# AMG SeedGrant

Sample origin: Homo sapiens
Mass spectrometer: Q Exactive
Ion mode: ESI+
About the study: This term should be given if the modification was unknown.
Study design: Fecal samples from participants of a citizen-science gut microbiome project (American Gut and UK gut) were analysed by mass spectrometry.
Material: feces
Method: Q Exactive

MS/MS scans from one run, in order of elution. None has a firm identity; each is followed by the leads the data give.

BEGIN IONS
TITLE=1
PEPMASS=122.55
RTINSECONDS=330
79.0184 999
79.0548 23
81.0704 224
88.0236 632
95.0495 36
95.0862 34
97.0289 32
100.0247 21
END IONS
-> Unknown.

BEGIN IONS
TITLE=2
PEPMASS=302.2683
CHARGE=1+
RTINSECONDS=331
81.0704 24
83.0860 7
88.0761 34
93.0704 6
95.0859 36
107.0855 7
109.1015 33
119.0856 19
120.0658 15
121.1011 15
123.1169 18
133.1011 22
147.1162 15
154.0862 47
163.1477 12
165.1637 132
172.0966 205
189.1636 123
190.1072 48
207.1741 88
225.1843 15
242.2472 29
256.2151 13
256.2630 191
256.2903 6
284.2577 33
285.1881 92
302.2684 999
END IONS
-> Fragments with one fitting formula: 120.0658 C4H10NO3+, 95.0859 C7H11+, 88.0761 C4H10NO+, 81.0704 C6H9+.

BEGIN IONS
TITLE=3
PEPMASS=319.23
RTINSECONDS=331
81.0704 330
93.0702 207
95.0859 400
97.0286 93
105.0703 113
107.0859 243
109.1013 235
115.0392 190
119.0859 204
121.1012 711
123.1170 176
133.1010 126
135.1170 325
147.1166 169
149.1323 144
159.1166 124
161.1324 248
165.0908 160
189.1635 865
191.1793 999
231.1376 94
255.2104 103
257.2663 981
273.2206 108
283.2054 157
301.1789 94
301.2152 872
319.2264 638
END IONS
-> Fragments with one fitting formula: 119.0859 C9H11+, 115.0392 C5H7O3+, 109.1013 C8H13+, 107.0859 C8H11+, 105.0703 C8H9+, 95.0859 C7H11+, 93.0702 C7H9+, 81.0704 C6H9+.

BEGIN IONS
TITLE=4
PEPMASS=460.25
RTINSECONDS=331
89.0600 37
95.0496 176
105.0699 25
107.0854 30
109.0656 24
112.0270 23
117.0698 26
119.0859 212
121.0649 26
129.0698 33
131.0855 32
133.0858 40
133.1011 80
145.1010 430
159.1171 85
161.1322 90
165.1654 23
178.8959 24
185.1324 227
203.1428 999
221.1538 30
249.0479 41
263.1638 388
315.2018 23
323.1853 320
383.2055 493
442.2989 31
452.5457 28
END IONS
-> Fragments with one fitting formula: 161.1322 C12H17+, 159.1171 C12H15+, 145.1010 C11H13+, 133.1011 C10H13+, 119.0859 C9H11+, 95.0496 C6H7O+.

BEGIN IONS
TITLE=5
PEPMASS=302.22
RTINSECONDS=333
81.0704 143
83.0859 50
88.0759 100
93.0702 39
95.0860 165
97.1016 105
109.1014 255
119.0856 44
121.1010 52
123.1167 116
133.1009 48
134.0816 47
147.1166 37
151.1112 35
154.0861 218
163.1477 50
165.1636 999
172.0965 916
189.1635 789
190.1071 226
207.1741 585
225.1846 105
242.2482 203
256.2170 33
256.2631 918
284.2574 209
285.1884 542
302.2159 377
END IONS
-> Fragments with one fitting formula: 165.1636 C12H21+, 123.1167 C9H15+, 121.1010 C9H13+, 109.1014 C8H13+, 97.1016 C7H13+, 95.0860 C7H11+, 88.0759 C4H10NO+, 81.0704 C6H9+.

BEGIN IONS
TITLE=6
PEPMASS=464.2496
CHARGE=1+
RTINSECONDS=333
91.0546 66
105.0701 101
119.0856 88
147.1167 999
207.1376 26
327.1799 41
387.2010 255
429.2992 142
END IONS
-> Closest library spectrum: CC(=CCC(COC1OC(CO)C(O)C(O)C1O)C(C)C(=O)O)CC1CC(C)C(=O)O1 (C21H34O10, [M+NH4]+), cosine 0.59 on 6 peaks; too weak to name it. Fragments with one fitting formula: 147.1167 C11H15+, 119.0856 C9H11+, 105.0701 C8H9+, 91.0546 C7H7+.

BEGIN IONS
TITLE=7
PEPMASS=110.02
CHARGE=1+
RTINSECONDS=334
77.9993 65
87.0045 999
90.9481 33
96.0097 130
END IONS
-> Likely magnesium adduct ion: MgC2H4N3O+. Estimated probability 0.92.

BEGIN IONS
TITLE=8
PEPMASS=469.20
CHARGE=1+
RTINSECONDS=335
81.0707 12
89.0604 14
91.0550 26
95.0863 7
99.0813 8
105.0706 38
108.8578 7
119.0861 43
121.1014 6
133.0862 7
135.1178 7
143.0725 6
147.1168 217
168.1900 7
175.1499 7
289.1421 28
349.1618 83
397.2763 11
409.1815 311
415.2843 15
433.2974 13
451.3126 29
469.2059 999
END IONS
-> Fragments with one fitting formula: 147.1168 C11H15+, 119.0861 C9H11+, 105.0706 C8H9+.

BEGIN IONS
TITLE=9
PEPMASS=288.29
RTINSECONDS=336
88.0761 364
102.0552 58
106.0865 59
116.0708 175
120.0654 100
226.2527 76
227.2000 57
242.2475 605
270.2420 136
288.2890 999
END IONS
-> Fragments with one fitting formula: 106.0865 C4H12NO2+, 88.0761 C4H10NO+.

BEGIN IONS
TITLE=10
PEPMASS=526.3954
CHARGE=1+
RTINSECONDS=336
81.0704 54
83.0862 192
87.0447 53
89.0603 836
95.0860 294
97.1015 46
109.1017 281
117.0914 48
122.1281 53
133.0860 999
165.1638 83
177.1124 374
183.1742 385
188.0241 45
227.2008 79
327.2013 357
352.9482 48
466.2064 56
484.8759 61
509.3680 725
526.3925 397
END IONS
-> Fragments with one fitting formula: 165.1638 C12H21+, 133.0860 C6H13O3+, 109.1017 C8H13+, 95.0860 C7H11+, 89.0603 C4H9O2+, 87.0447 C4H7O2+, 83.0862 C6H11+, 81.0704 C6H9+.

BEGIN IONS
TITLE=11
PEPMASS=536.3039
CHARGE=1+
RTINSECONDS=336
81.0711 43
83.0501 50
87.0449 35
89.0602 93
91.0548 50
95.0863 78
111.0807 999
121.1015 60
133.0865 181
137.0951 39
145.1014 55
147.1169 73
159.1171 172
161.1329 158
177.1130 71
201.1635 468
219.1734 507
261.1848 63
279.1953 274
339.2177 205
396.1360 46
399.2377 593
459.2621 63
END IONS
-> Fragments with one fitting formula: 161.1329 C12H17+, 159.1171 C12H15+, 147.1169 C11H15+, 133.0865 C6H13O3+, 121.1015 C9H13+, 111.0807 C7H11O+, 95.0863 C7H11+, 89.0602 C4H9O2+.

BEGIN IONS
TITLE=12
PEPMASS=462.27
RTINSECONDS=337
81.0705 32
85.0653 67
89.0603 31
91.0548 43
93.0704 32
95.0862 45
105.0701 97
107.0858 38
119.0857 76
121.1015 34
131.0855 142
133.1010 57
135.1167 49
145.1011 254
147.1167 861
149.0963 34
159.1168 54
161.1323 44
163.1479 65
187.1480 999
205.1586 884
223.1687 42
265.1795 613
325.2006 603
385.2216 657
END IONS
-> Fragments with one fitting formula: 163.1479 C12H19+, 147.1167 C11H15+, 145.1011 C11H13+, 133.1010 C10H13+, 131.0855 C10H11+, 119.0857 C9H11+, 105.0701 C8H9+, 85.0653 C5H9O+.

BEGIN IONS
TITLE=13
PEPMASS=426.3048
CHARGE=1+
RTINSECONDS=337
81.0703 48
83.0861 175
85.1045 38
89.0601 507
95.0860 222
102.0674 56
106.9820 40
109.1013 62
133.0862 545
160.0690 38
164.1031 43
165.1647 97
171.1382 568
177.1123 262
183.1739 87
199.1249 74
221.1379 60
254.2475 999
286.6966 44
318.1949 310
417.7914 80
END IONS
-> Fragments with one fitting formula: 171.1382 C10H19O2+, 133.0862 C6H13O3+, 109.1013 C8H13+, 95.0860 C7H11+, 89.0601 C4H9O2+, 83.0861 C6H11+.

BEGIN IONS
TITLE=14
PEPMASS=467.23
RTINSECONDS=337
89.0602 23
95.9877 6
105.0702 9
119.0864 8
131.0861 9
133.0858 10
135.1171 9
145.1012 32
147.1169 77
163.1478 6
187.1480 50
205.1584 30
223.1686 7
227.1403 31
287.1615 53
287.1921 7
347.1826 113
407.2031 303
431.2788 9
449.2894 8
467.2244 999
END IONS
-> Fragments with one fitting formula: 147.1169 C11H15+, 145.1012 C11H13+, 89.0602 C4H9O2+.

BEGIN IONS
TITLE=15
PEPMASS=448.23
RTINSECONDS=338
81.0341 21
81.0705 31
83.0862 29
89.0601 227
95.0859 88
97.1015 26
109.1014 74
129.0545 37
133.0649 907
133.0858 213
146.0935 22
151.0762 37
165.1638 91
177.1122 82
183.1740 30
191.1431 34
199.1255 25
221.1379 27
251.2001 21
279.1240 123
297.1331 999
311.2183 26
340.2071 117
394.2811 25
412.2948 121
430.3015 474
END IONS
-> Fragments with one fitting formula: 165.1638 C12H21+, 133.0858 C6H13O3+, 109.1014 C8H13+, 95.0859 C7H11+, 89.0601 C4H9O2+.

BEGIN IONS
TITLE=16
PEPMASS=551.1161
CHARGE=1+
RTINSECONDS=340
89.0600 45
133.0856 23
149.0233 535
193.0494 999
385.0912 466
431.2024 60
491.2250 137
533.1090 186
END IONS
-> No annotation.

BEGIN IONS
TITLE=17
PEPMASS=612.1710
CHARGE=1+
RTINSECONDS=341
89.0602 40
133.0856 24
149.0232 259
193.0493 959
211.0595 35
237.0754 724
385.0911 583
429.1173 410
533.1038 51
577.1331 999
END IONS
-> No confident match or formula.

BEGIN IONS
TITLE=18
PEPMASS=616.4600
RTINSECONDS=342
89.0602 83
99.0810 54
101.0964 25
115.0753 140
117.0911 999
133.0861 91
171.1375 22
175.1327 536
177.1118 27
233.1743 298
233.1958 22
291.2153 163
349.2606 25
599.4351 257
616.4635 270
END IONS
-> Fragments with one fitting formula: 133.0861 C6H13O3+, 117.0911 C6H13O2+, 115.0753 C6H11O2+, 99.0810 C6H11O+, 89.0602 C4H9O2+.

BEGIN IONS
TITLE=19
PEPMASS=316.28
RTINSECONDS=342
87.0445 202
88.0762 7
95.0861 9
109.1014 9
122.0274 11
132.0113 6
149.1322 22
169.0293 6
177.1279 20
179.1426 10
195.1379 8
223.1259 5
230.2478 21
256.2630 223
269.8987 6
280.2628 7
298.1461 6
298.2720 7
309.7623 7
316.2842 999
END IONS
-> Fragments with one fitting formula: 87.0445 C4H7O2+.
